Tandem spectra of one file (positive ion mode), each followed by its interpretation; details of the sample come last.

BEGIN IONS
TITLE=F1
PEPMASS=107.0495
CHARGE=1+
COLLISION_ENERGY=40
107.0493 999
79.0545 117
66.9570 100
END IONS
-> Composition C7H7O+; not identified further. A better scan would help confirm this. Estimated probability 0.90. Retention time: 0.0 min.
Assigned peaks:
79.0545 C6H7+ loss of CO
107.0493 C7H7O+ (precursor)

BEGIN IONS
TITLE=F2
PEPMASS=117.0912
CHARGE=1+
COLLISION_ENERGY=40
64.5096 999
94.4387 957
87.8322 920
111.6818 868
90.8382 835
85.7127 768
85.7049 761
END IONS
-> Tentative composition C6H13O2+. A better scan would help confirm this. Some main peaks are unassigned, so the spectrum may be mixed. Retention time: 0.1 min.

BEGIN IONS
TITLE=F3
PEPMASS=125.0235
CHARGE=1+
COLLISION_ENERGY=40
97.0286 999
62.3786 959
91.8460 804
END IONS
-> Composition C6H5O3+; not identified further. May be an in-source fragment. Some main peaks are unassigned, so the spectrum may be mixed. Retention time: 0.1 min.

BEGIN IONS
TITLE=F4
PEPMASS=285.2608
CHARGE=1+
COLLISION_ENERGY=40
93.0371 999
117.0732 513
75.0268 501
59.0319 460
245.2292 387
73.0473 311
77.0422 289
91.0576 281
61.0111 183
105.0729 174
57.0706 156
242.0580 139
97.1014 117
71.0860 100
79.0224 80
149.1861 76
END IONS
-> Fragments with one fitting formula: 97.1014 C7H13+, 71.0860 C5H11+, 57.0706 C4H9+. No formula scored well. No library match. Retention time: 0.1 min.

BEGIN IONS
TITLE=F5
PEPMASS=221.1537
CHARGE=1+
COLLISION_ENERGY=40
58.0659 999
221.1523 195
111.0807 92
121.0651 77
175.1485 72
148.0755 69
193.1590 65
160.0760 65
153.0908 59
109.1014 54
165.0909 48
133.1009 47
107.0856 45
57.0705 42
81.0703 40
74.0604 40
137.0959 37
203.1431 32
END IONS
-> Tentative composition C14H21O2+. The spectrum may be mixed. Retention time: 0.1 min.

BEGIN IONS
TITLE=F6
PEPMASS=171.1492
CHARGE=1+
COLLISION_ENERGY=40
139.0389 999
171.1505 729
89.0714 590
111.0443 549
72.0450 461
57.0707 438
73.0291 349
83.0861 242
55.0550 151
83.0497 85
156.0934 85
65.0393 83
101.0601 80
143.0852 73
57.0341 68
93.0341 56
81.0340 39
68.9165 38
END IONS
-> Tentative composition C9H19N2O+. The spectrum may be mixed. Retention time: 0.1 min.

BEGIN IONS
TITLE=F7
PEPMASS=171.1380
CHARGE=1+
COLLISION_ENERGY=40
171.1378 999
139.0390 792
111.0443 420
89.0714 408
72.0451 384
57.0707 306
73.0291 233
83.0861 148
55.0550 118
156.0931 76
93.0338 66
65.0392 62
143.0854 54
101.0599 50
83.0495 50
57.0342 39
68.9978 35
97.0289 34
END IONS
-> Likely formula C10H18O2 ([M+H]+, ion C10H19O2+). The spectrum may be mixed. Retention time: 0.1 min.

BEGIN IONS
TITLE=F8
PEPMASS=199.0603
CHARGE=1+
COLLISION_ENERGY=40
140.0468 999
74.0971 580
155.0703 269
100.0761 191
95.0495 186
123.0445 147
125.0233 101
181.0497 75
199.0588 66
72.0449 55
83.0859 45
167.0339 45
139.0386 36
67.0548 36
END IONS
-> Likely Syringic acid, COc1cc(C(=O)O)cc(OC)c1O (C9H10O5, [M+H]+). Likely class: Benzene and substituted derivatives. Estimated probability 0.76. The spectrum may be mixed. Retention time: 0.1 min.
Assigned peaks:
83.0859 C6H11+ loss of C3O5
95.0495 C6H7O+ loss of C3H4O4
123.0445 C7H7O2+ loss of C2H4O3
125.0233 C6H5O3+ loss of C3H6O2
140.0468 C7H8O3+•
155.0703 C8H11O3+ loss of CO2
167.0339 C8H7O4+ loss of CH4O
181.0497 C9H9O4+ loss of H2O
199.0588 C9H11O5+ (precursor)
Candidates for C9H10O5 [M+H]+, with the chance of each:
Syringic acid, COc1cc(C(=O)O)cc(OC)c1O, p=76%
3-Hydroxy-4,5-dimethoxybenzoic acid, COc1cc(C(=O)O)cc(O)c1OC, p=5%
other, p=19%

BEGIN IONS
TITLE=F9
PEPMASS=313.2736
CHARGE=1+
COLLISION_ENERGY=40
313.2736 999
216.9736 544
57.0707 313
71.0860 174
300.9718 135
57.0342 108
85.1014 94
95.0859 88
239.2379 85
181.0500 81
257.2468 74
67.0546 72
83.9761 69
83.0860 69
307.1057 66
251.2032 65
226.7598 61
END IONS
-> Composition C19H37O3+; not identified further. Retention time: 0.1 min.

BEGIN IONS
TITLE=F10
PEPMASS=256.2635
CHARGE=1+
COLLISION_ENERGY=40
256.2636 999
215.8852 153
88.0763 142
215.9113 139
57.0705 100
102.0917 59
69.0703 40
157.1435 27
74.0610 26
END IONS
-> Composition C16H34NO+; not identified further. Estimated probability 1.00. Retention time: 0.1 min.
Assigned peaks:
57.0705 C4H9+ loss of C12H25NO
69.0703 C5H9+ loss of C11H25NO
74.0610 C3H8NO+ loss of C13H26
88.0763 C4H10NO+ loss of C12H24
102.0917 C5H12NO+ loss of C11H22
256.2636 C16H34NO+ (precursor)

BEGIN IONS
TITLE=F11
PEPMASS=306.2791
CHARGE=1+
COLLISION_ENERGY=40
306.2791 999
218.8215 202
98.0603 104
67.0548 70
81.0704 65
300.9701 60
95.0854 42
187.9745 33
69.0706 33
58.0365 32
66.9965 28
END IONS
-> Composition C20H36NO+; not identified further. Retention time: 0.1 min.

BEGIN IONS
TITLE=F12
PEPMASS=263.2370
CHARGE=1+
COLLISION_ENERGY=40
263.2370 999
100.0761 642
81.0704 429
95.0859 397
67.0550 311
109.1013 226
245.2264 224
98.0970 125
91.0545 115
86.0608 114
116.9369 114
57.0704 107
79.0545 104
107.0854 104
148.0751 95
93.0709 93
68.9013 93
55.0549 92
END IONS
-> Composition C18H31O+; not identified further. Estimated probability 0.99. The spectrum may be mixed. Retention time: 0.1 min.
Assigned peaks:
55.0549 C4H7+
57.0704 C4H9+
67.0550 C5H7+ loss of C13H24O
79.0545 C6H7+ loss of C12H24O
81.0704 C6H9+ loss of C12H22O
91.0545 C7H7+ loss of C11H24O
93.0709 C7H9+ loss of C11H22O
95.0859 C7H11+ loss of C11H20O
107.0854 C8H11+ loss of C10H20O
109.1013 C8H13+ loss of C10H18O
245.2264 C18H29+ loss of H2O
263.2370 C18H31O+ (precursor)

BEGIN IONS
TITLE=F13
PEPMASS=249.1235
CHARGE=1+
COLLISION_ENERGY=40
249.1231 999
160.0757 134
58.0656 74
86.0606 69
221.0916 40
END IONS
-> Likely formula C13H16N2O3 ([M+H]+, ion C13H17N2O3+). Estimated probability 0.71. The spectrum may be mixed. Retention time: 0.1 min.
Assigned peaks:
58.0656 C3H8N+ loss of C10H9NO3
86.0606 C4H8NO+ loss of C9H9NO2
160.0757 C10H10NO+ loss of C3H7NO2
221.0916 C11H13N2O3+ loss of C2H4
249.1231 C13H17N2O3+ (precursor)
Candidates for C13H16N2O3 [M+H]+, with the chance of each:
CC(NCCc1c[nH]c2ccc(O)cc12)C(=O)O, p=18%
other, p=82%

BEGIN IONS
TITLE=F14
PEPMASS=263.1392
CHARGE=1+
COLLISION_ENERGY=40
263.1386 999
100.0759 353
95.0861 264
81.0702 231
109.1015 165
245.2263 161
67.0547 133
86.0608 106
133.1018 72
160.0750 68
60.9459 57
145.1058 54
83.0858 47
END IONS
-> Likely formula C14H18N2O3 ([M+H]+, ion C14H19N2O3+). A better scan would help confirm this. Estimated probability 0.72. The spectrum may be mixed. Retention time: 0.1 min.
Assigned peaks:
67.0547 C5H7+ loss of C9H12N2O3
81.0702 C6H9+ loss of C8H10N2O3
83.0858 C6H11+ loss of C8H8N2O3
86.0608 C4H8NO+ loss of C10H11NO2
95.0861 C7H11+ loss of C7H8N2O3
100.0759 C5H10NO+ loss of C9H9NO2
109.1015 C8H13+ loss of C6H6N2O3
133.1018 C10H13+ loss of C4H6N2O3
263.1386 C14H19N2O3+ (precursor)

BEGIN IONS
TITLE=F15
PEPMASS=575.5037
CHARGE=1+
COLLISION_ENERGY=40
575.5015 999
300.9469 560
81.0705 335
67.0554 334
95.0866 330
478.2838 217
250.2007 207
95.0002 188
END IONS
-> Tentative composition C37H67O4+. Retention time: 0.1 min.

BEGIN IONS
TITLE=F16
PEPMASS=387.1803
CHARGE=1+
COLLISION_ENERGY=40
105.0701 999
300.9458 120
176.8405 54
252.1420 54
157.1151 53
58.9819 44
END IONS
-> Tentative composition C22H27O6+. A better scan would help confirm this. Estimated probability 0.72. Retention time: 0.1 min.
Assigned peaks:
105.0701 C8H9+
Candidates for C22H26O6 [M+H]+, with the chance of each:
Cc1ccc(C2OC3COC(c4ccc(C)cc4)OC3C(C(O)CO)O2)cc1, p=29%
other, p=71%

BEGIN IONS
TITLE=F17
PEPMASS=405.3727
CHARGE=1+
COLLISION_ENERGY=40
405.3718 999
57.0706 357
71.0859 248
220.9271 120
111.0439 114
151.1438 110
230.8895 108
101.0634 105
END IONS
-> Tentative composition C27H49O2+. Estimated probability 0.79. Retention time: 0.1 min.
Assigned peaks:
57.0706 C4H9+
71.0859 C5H11+
111.0439 C6H7O2+
405.3718 C27H49O2+ (precursor)
Candidates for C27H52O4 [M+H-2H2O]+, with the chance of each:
bis(2-ethylhexyl) undecanedioate, CCCCC(CC)COC(=O)CCCCCCCCCC(=O)OCC(CC)CCCC, p=12%
other, p=88%

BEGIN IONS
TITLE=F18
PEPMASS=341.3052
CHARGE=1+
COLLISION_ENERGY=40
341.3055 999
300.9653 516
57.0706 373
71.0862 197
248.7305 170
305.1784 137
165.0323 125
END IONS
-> Tentative composition C21H41O3+. Retention time: 0.1 min.

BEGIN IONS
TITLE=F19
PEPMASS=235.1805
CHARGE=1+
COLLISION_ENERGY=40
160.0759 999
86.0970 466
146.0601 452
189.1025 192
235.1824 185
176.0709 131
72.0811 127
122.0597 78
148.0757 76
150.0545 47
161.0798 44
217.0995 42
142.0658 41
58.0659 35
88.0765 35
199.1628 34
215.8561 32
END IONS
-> Tentative composition C14H23N2O+. The spectrum may be mixed. Retention time: 0.1 min.

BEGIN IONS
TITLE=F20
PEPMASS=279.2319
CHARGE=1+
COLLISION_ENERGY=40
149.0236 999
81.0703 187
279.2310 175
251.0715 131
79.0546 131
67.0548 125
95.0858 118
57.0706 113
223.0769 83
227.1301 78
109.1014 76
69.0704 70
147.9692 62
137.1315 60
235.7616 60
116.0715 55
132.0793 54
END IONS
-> Composition C18H31O2+; not identified further. A better scan would help confirm this. The spectrum may be mixed. Retention time: 0.1 min.

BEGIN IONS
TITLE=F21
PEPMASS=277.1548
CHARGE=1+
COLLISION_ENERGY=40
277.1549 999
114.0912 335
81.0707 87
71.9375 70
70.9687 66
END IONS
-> Tentative composition C15H21N2O3+. A better scan would help confirm this. Estimated probability 0.83. The spectrum may be mixed. Retention time: 0.1 min.
Assigned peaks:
81.0707 C6H9+ loss of C9H12N2O3
114.0912 C6H12NO+ loss of C9H9NO2
277.1549 C15H21N2O3+ (precursor)

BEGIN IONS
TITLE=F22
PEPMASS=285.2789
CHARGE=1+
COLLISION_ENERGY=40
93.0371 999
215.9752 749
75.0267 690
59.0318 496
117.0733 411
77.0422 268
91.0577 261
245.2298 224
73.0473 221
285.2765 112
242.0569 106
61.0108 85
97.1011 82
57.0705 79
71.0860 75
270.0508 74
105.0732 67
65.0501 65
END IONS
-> Fragments with one fitting formula: 97.1011 C7H13+, 71.0860 C5H11+, 57.0705 C4H9+. No formula scored well. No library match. The spectrum may be mixed. Retention time: 0.1 min.

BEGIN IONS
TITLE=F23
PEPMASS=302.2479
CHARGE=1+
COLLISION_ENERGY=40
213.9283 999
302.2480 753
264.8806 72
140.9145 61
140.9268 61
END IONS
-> Tentative composition C20H32NO+. Retention time: 0.1 min.

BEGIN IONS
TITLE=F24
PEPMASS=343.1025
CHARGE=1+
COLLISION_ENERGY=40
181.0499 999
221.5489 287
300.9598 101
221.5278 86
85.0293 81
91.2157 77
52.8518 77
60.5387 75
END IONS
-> Likely formula C15H18O9 ([M+H]+, ion C15H19O9+). Estimated probability 0.94. Retention time: 0.1 min.
Assigned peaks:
85.0293 C4H5O2+
181.0499 C9H9O4+ loss of C6H10O5

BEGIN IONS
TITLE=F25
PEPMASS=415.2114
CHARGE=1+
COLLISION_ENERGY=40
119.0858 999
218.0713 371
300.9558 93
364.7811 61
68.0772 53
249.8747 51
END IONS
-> [M+H-H2O]+ of C24H32O7; best candidate, uncertain: Schizandrin, COc1cc2c(c(OC)c1OC)-c1c(cc(OC)c(OC)c1OC)CC(C)(O)C(C)C2. Estimated probability 0.53. Retention time: 0.1 min.
Assigned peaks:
119.0858 C9H11+
Candidates, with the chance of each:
Schizandrin, COc1cc2c(c(OC)c1OC)-c1c(cc(OC)c(OC)c1OC)CC(C)(O)C(C)C2 as [M+H-H2O]+, p=53%
Dimethyldibenzylidene sorbitol, Cc1ccc(C2OC3COC(c4ccc(C)c(C)c4)OC3C(C(O)CO)O2)cc1C as [M+H]+, p=5%
other, p=42%

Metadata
Species: Triticum aestivum
MS platform: Thermo Q Exactive HF-X Orbitrap
This injection: material: grain; method: positive polarity, C18; strain: Zhengmai 7698; extract: 80% methanol; sample source: wheat grains; chromatography: Reversed phase; Thermo Hypersil GOLD C18 (100 x 2.1mm, 1.9um)
Title: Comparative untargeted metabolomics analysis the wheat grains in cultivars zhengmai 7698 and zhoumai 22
